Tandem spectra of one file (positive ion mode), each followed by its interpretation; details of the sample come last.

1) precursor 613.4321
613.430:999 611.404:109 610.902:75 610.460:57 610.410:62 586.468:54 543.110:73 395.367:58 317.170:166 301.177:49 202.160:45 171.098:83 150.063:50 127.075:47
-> Ion formula probably C32H62NaO9+. This ion alone may not settle the call. tR 7.6 min.

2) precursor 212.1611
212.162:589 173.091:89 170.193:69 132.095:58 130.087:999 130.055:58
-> No confident formula. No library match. tR 8.2 min.

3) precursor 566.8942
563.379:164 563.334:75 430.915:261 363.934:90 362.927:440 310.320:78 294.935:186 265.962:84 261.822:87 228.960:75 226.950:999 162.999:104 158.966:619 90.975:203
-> Likely inorganic or metal-containing ion. (p = 0.80). tR 9.7 min.

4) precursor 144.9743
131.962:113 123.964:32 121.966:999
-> Likely inorganic or metal-containing ion. (p = 0.80). tR 10.9 min.

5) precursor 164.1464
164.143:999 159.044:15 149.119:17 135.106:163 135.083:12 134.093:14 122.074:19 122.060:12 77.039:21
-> No confident formula. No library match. tR 11.0 min.

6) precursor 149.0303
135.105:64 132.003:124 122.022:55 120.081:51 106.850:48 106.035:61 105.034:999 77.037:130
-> Neutral losses: NH3 to 132.003. No confident formula. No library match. tR 12.8 min.

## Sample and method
Organism: Homo sapiens
Acquired on: maXis
Preparation in this study: Fecal extraction by standard SOP; Dionex UHPLC with Kinetex C18 column (50x2.1 mm), water/acetonitrile with 0.1% formic acid gradient, 13 min; Bruker maXis Impact HD qTOF, m/z 80-2000, data-dependent MS/MS.
Material: feces
Project: Danone fermentation study
